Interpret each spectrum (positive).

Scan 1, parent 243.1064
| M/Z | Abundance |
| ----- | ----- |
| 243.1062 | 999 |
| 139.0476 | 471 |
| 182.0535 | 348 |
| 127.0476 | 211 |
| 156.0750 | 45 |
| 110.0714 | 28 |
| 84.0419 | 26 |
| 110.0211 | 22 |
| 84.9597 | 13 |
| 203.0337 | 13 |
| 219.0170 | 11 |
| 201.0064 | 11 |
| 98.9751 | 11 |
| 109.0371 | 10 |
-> Ion formula probably C7H16N4NaO4+. Confidence 0.54. Eluted at 20 s.
Peak assignments: 84.0419 C2H7NNaO+ | 110.0211 C3H5NNaO2+ | 110.0714 C5H8N3+ | 127.0476 C3H8N2NaO2+ | 139.0476 C4H8N2NaO2+ | 156.0750 C4H11N3NaO2+ | 182.0535 C5H9N3NaO3+ | 243.1062 precursor

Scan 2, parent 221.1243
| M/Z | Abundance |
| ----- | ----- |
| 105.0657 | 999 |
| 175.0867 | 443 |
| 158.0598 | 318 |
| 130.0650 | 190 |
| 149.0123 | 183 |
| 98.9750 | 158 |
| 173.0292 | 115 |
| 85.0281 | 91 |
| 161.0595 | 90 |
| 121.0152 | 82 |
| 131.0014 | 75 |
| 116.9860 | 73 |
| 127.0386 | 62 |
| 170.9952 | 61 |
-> Low-mass fragments fit 105.0657 C3H9N2O2+, 85.0281 C4H5O2+. No confident formula. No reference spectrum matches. Eluted at 23 s.

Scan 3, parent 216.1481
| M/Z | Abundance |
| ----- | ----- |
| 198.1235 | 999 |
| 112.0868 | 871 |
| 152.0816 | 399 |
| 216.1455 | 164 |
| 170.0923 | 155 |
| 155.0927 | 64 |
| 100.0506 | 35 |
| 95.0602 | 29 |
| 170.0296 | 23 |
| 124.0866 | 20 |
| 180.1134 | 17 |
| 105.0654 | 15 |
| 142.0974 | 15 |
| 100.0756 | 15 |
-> Low-mass fragments fit 112.0868 C5H10N3+. No confident formula. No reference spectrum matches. Eluted at 25 s.

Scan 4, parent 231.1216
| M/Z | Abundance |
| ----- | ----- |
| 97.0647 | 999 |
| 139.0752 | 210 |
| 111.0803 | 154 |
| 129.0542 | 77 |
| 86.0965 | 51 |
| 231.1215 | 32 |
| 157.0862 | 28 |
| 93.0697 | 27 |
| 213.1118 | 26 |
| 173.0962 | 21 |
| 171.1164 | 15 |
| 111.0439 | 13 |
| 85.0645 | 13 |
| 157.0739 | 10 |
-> Tentative formulas, best first: C11H19O5+ (score 0.84, explains 83%). If right, neutral C11H18O5, [M+H]+. Assuming C11H19O5+: main product ions: 139.0752 C8H11O2+, 129.0542 C6H9O3+, 111.0803 C7H11O+, 97.0647 C6H9O+. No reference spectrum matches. Eluted at 43 s.

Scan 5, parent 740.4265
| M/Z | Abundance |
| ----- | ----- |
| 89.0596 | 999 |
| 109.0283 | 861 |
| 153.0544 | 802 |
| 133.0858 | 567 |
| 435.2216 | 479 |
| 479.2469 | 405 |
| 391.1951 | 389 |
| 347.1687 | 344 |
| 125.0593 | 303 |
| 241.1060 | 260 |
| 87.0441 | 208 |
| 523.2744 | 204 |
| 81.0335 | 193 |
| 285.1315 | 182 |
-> Low-mass fragments fit 153.0544 C8H9O3+, 133.0858 C6H13O3+, 109.0283 C6H5O2+, 89.0596 C4H9O2+, 87.0441 C4H7O2+, 81.0335 C5H5O+. No confident formula. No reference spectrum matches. Eluted at 170 s.

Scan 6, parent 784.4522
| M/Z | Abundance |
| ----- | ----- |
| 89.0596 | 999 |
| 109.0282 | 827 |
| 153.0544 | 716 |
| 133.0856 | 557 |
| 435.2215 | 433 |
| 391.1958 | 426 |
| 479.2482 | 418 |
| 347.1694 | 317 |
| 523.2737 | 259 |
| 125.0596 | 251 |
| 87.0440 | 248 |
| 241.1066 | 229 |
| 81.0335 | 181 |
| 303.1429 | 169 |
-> Low-mass fragments fit 153.0544 C8H9O3+, 133.0856 C6H13O3+, 125.0596 C7H9O2+, 109.0282 C6H5O2+, 89.0596 C4H9O2+, 87.0440 C4H7O2+, 81.0335 C5H5O+. No confident formula. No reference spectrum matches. Eluted at 173 s.

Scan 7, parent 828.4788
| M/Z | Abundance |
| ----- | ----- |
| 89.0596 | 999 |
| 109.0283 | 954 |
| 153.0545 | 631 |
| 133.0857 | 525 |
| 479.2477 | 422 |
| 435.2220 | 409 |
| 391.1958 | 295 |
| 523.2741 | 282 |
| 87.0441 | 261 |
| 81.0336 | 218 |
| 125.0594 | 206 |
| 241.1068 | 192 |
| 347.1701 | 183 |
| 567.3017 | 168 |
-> Low-mass fragments fit 153.0545 C8H9O3+, 133.0857 C6H13O3+, 125.0594 C7H9O2+, 109.0283 C6H5O2+, 89.0596 C4H9O2+, 87.0441 C4H7O2+, 81.0336 C5H5O+. No confident formula. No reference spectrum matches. Eluted at 177 s.

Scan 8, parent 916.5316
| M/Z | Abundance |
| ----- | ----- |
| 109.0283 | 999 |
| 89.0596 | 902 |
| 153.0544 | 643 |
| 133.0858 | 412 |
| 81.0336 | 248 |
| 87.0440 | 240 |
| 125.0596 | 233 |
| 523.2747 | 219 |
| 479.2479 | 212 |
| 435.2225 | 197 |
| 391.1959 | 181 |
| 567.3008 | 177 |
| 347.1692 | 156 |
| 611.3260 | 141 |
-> Low-mass fragments fit 153.0544 C8H9O3+, 133.0858 C6H13O3+, 125.0596 C7H9O2+, 109.0283 C6H5O2+, 89.0596 C4H9O2+, 87.0440 C4H7O2+, 81.0336 C5H5O+. No confident formula. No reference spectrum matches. Eluted at 183 s.

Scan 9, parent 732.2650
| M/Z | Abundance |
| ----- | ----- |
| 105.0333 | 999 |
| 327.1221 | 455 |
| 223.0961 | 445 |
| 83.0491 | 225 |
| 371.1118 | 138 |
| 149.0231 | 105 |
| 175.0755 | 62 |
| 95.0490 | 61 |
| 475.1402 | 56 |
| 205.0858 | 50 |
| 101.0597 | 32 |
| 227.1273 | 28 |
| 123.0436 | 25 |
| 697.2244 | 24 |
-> Ion formula probably C39H42NO13+. Confidence 0.60. Eluted at 336 s.
Peak assignments: 83.0491 C5H7O+ | 95.0490 C6H7O+ | 105.0333 C7H5O+ | 149.0231 C8H5O3+ | 175.0755 C11H11O2+ | 205.0858 C12H13O3+ | 223.0961 C12H15O4+ | 327.1221 C19H19O5+ | 371.1118 C20H19O7+

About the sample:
Study organism: Homo sapiens
Mass spectrometer: Q Exactive
Study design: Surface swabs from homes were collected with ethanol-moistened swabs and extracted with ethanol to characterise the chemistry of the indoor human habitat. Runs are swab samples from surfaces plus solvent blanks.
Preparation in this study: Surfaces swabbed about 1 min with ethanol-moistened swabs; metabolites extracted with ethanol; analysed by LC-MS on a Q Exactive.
Extract: ethanol
Setting: house
Material: surface swab
Title: Homechem LCMS data
Accession: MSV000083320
